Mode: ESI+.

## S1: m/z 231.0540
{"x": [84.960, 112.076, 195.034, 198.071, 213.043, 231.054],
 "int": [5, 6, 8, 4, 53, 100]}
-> Likely calcium adduct ion: CaC8H15O5+. (p = 0.82). tR 2.7 min.

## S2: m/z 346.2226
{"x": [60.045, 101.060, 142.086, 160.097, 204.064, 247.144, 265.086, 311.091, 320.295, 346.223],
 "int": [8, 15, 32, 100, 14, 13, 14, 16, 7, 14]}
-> Tentative composition C17H32NO6+. This ion alone may not settle the call. (p = 0.61). tR 2.8 min.
Peak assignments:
60.045: C2H6NO+
101.060: C5H9O2+
142.086: C7H12NO2+
160.097: C7H14NO3+
346.223: C17H32NO6+ (precursor)

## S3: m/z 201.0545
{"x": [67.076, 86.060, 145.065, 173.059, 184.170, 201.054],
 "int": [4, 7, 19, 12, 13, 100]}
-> Composition C12H9O3+; not identified further. (p = 0.99). tR 3.1 min.
Candidates, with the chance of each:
30% Acifran, CC1(c2ccccc2)OC(C(=O)O)=CC1=O as [M+H-H2O]+
10% 7-methylfuro[2,3-f]chromen-9-one, Cc1cc(=O)c2c(ccc3ccoc32)o1 as [M+H]+
7% 5-Methylangelicin, Cc1cc2occc2c2oc(=O)ccc12 as [M+H]+
53% none of these
Peak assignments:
145.065: C10H9O+ (C2O2 lost)
173.059: C11H9O2+ (CO lost)
201.054: C12H9O3+ (precursor)

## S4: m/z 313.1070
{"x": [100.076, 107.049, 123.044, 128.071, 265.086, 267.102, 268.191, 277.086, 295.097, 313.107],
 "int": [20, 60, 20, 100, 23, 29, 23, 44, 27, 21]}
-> Composition C18H17O5+; not identified further. (p = 0.99). tR 2.7 min.
Peak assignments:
107.049: C7H7O+
123.044: C7H7O2+
265.086: C17H13O3+ (CH4O2 lost)
267.102: C17H15O3+ (CH2O2 lost)
277.086: C18H13O3+ (2 H2O lost)
295.097: C18H15O4+ (H2O lost)
313.107: C18H17O5+ (precursor)

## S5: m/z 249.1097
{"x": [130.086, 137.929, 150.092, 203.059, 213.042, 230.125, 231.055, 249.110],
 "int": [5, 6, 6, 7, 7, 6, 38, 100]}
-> Small ions: 130.086 C6H12NO2+. tR 2.6 min.

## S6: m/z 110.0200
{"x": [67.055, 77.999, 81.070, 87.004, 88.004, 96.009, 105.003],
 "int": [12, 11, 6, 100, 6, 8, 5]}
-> Not annotated. tR 3.0 min.

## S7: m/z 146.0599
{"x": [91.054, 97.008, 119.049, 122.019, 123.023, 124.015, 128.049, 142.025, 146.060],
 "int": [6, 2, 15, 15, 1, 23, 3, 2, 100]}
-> Composition C9H8NO+; not identified further. tR 2.6 min.

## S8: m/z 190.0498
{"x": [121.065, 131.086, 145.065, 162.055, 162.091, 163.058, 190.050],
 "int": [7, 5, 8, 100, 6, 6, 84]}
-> Tentatively Kynurenic acid, O=C(O)c1cc(=O)c2ccccc2[nH]1 (C10H7NO3, [M+H]+). Likely class: Quinolines and derivatives. (p = 0.52). tR 3.1 min.
Candidates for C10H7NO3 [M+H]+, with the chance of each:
52% Kynurenic acid, O=C(O)c1cc(=O)c2ccccc2[nH]1
7% 8-hydroxy-2-quinolinecarboxylic acid, O=C(O)c1ccc2cccc(O)c2n1
41% none of these
Peak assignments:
162.055: C9H8NO2+ (CO lost)
190.050: C10H8NO3+ (precursor)

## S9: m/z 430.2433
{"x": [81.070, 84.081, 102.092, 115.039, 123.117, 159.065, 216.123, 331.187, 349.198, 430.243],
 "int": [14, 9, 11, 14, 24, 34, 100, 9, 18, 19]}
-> Likely COC(=O)CCC(=O)OCCN1C(C)(C)CC(OC(=O)CCC(=O)OC)CC1(C)C (C21H35NO8, [M+H]+). (p = 0.75). tR 3.1 min.
Candidates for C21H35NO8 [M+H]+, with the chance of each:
75% COC(=O)CCC(=O)OCCN1C(C)(C)CC(OC(=O)CCC(=O)OC)CC1(C)C
25% none of these
Peak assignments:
81.070: C6H9+
84.081: C5H10N+ tetrahydropyridinium (piperidine type)
102.092: C5H12NO+
115.039: C5H7O3+
123.117: C9H15+
159.065: C7H11O4+
216.123: C10H18NO4+
430.243: C21H36NO8+ (precursor)

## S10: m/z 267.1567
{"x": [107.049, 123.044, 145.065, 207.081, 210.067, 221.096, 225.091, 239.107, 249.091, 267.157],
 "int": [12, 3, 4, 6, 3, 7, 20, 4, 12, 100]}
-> Composition C13H24NaO4+; not identified further. This ion alone may not settle the call. tR 3.0 min.

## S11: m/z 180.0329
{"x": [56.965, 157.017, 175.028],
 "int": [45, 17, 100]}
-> Likely calcium adduct ion: CaC7H10NO2+. (p = 0.60). tR 3.2 min.

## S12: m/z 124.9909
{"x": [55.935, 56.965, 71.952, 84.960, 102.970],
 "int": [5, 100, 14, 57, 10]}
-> Likely inorganic or metal-containing ion. (p = 0.80). tR 2.7 min.

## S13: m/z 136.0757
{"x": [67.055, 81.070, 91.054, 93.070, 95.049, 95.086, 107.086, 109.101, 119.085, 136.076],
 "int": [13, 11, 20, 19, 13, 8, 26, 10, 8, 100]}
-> Composition C8H10NO+; not identified further. (p = 1.00). tR 2.8 min.
Peak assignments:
67.055: C5H7+ (C3H3NO lost)
81.070: C6H9+ (C2HNO lost)
91.054: C7H7+ (CH3NO lost)
93.070: C7H9+ (HNCO lost)
95.049: C6H7O+ (C2H3N lost)
136.076: C8H10NO+ (precursor)

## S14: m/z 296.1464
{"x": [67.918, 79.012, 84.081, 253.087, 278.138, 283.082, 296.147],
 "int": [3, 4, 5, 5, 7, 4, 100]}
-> Composition C13H23NNaO5+; not identified further. This ion alone may not settle the call. tR 3.0 min.

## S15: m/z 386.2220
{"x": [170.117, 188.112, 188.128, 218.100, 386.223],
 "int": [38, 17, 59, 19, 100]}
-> Tentative composition C25H28N3O+. A better scan would help confirm this. tR 3.1 min.

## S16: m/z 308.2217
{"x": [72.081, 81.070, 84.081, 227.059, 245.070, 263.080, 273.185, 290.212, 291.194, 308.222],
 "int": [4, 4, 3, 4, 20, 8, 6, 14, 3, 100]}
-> Tentative composition C18H30NO3+. (p = 0.74). tR 3.2 min.
Peak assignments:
72.081: C4H10N+
81.070: C6H9+
84.081: C5H10N+
273.185: C18H25O2+ (H2O + NH3 lost)
290.212: C18H28NO2+ (H2O lost)
308.222: C18H30NO3+ (precursor)

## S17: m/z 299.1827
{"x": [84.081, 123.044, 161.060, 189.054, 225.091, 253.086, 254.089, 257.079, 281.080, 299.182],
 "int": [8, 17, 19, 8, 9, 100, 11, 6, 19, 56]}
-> Small ions: 84.081 C5H10N+. tR 3.2 min.

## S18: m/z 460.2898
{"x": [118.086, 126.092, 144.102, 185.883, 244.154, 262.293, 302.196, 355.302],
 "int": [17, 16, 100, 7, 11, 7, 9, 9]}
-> Tentative formulas, best first: C23H42NO8+ 0.73. Under C23H42NO8+: peaks explained: 302.196 C15H28NO5+, 244.154 C12H22NO4+. tR 2.9 min.

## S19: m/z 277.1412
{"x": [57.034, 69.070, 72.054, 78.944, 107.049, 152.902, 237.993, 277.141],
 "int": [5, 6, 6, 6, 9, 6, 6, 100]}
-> Tentative composition C14H22NaO4+. This ion alone may not settle the call. tR 3.2 min.

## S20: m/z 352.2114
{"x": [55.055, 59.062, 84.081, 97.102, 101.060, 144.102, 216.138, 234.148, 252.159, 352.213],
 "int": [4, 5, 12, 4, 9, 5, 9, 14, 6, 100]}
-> Tentative composition C19H30NO5+. A better scan would help confirm this. (p = 0.69). tR 2.8 min.
Peak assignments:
55.055: C4H7+
84.081: C5H10N+
97.102: C7H13+
101.060: C5H9O2+
144.102: C7H14NO2+
216.138: C14H18NO+
234.148: C14H20NO2+
252.159: C14H22NO3+
352.213: C19H30NO5+ (precursor)

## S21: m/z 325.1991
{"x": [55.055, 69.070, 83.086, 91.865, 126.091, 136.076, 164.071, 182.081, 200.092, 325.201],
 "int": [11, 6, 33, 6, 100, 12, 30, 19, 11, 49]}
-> Small ions: 136.076 C8H10NO+, 126.091 C7H12NO+, 83.086 C6H11+, 69.070 C5H9+, 55.055 C4H7+. tR 2.9 min.

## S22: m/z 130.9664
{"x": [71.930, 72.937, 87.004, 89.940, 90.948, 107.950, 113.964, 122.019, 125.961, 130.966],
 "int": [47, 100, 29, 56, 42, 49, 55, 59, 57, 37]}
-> Likely iron adduct ion: FeC2H5NO2+. (p = 0.97). tR 2.8 min.

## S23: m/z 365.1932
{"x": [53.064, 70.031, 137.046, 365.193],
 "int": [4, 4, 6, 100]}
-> Tentative composition C18H30NaO6+. A better scan would help confirm this. tR 2.9 min.

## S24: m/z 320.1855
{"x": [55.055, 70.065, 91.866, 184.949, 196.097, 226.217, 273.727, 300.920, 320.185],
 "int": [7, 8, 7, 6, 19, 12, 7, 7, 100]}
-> Ion C18H26NO4+, likely [M+H]+ of C18H25NO4; structure open. tR 3.1 min.

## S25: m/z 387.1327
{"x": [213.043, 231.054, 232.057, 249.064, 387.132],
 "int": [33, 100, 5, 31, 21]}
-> Tentative formulas, best first: C15H23N4O6S+ 0.15. tR 2.7 min.

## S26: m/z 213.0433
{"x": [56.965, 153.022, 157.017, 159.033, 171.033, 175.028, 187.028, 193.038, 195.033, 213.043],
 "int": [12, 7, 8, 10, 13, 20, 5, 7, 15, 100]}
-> Likely calcium adduct ion: CaC8H13O4+. (p = 0.94). tR 2.7 min.

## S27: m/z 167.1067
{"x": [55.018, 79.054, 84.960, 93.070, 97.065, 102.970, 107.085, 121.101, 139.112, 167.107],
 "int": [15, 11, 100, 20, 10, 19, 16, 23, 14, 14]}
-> Composition C10H15O2+; not identified further. tR 3.0 min.

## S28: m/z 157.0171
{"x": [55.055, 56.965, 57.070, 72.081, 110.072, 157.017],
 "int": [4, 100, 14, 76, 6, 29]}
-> Likely inorganic or metal-containing ion. A better scan would help confirm this. (p = 0.78). tR 3.2 min.

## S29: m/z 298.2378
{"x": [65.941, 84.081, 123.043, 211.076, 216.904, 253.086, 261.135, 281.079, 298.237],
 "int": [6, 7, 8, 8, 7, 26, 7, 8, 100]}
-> Tentative composition C17H32NO3+. A better scan would help confirm this. tR 2.9 min.

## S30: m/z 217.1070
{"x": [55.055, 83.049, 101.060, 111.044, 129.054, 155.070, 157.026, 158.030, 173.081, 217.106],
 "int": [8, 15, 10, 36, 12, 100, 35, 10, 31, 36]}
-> Ion C10H17O5+, likely [M+H]+ of C10H16O5; structure open. (p = 0.80). tR 2.7 min.
Candidates, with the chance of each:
30% Lactone G (AA-DEG), O=C1CCCCC(=O)OCCOCCO1 as [M+H]+
17% bis(2-hydroxyethyl) hexanedioate, O=C(CCCCC(=O)OCCO)OCCO as [M+H-H2O]+
53% none of these
Peak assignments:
55.055: C4H7+
83.049: C5H7O+
101.060: C5H9O2+
111.044: C6H7O2+
129.054: C6H9O3+ (C4H8O2 lost)
155.070: C8H11O3+ (C2H6O2 lost)
173.081: C8H13O4+ (C2H4O lost)
217.106: C10H17O5+ (precursor)

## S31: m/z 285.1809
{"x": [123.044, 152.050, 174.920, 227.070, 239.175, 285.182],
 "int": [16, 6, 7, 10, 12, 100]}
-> Tentative composition C14H25N2O4+. (p = 0.71). tR 2.7 min.
Peak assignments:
123.044: C7H7O2+
152.050: C11H6N+
239.175: C13H23N2O2+ (CH2O2 lost)
285.182: C14H25N2O4+ (precursor)

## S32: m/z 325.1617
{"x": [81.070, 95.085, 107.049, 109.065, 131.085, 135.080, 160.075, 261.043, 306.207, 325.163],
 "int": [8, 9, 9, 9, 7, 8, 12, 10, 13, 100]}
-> Tentative composition C15H26NaO6+. A better scan would help confirm this. (p = 0.76). tR 3.2 min.
Peak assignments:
81.070: C6H9+
95.085: C7H11+
107.049: C7H7O+
109.065: C7H9O+
131.085: C10H11+
135.080: C9H11O+
325.163: C15H26NaO6+ (precursor)

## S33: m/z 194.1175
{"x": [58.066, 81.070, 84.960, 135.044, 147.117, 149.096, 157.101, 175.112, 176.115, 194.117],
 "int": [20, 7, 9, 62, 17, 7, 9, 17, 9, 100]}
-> Tentatively (3-carboxyphenyl)methyl-trimethylazanium, C[N+](C)(C)Cc1cccc(C(=O)O)c1 (C11H16NO2, [M]+). (p = 0.65). tR 3.1 min.
Candidates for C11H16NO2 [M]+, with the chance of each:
65% (3-carboxyphenyl)methyl-trimethylazanium, C[N+](C)(C)Cc1cccc(C(=O)O)c1
35% none of these
Peak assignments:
58.066: C3H8N+
81.070: C6H9+
135.044: C8H7O2+ (C3H9N lost)
149.096: C10H13O+ (CH3NO lost)
194.117: C11H16NO2+ (precursor)

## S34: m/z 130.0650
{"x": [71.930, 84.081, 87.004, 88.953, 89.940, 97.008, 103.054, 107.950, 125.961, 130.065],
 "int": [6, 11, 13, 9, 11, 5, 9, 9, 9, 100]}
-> Tentative composition C9H8N+. tR 3.1 min.

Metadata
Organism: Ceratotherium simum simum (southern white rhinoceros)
Acquired on: Q Exactive
Method: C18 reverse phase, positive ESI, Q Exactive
Setting: zoo
Sex: female
Extract: methanol-water (1:1)
Health: healthy
Latitude and longitude as deposited: 32.88 N, 117.23 W
Material: feces
Dataset: SD Zoo - Rhino fecal samples 2019
